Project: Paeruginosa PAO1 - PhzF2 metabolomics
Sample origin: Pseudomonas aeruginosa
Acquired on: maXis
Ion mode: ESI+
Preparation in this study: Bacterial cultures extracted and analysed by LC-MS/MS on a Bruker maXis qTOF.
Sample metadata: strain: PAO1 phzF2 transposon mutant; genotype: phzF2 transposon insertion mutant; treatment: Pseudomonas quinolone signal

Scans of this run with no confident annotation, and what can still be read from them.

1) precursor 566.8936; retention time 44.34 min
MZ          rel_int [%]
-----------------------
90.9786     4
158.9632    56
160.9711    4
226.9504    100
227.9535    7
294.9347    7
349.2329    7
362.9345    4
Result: Reads as inorganic or metal-containing ion.

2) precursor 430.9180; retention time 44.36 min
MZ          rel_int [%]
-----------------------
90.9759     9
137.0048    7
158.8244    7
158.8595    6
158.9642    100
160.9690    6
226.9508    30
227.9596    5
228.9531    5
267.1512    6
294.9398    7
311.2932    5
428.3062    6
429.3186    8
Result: Reads as inorganic or metal-containing ion.

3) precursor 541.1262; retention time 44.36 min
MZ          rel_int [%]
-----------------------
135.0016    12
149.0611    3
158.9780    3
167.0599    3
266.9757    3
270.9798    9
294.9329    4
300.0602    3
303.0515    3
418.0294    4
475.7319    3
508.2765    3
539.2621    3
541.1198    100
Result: Ranked ion formulas (unconfirmed): C21H25N4O11S+ (81% of fragment height).

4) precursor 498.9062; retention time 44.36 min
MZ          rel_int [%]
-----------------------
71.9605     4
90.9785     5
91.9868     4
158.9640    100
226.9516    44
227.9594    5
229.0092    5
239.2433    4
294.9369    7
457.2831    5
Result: Reads as inorganic or metal-containing ion.

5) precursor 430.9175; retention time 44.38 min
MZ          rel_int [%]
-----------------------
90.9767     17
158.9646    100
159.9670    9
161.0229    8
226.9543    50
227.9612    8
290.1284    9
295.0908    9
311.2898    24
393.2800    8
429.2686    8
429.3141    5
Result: Reads as inorganic or metal-containing ion.

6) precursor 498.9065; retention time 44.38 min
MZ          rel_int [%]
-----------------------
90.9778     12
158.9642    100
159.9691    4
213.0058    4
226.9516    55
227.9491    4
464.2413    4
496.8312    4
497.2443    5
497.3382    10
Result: Reads as inorganic or metal-containing ion.

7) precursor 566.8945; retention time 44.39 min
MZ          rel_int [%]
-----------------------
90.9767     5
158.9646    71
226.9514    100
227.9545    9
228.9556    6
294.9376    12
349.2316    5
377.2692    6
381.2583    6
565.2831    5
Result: Reads as inorganic or metal-containing ion.

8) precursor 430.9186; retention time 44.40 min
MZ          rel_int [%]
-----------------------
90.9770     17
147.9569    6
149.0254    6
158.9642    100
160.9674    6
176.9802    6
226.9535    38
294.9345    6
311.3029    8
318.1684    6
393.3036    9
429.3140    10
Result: Reads as inorganic or metal-containing ion.

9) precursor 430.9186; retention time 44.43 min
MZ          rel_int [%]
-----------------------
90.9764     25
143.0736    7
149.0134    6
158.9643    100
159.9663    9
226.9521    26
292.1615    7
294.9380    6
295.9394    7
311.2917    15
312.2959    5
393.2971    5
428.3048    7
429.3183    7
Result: Reads as inorganic or metal-containing ion.

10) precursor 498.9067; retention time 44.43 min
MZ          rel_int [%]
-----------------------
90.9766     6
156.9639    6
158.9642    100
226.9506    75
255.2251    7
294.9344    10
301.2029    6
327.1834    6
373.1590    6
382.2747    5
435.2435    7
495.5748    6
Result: Reads as inorganic or metal-containing ion.

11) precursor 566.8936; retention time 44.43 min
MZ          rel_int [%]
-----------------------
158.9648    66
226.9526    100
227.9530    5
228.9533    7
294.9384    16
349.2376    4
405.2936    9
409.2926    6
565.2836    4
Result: Reads as inorganic or metal-containing ion.

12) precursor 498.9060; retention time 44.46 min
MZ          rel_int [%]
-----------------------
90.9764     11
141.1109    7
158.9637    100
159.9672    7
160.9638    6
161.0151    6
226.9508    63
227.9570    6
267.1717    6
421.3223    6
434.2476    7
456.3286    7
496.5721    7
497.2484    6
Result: Reads as inorganic or metal-containing ion.

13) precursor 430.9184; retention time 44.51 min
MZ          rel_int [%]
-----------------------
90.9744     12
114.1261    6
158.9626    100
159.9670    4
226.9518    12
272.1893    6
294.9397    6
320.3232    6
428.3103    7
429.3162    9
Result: Reads as inorganic or metal-containing ion.

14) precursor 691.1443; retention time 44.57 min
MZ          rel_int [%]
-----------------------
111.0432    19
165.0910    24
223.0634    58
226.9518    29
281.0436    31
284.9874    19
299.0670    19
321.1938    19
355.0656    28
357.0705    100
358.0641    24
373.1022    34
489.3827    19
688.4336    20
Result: Ranked ion formulas (unconfirmed): C24H37O19P2+ (83% of fragment height).

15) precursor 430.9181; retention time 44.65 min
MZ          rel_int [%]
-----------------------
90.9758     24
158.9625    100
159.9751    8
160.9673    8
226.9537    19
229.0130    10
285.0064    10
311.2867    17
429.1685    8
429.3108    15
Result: Reads as salt cluster ion (C6H6O12Na7+).
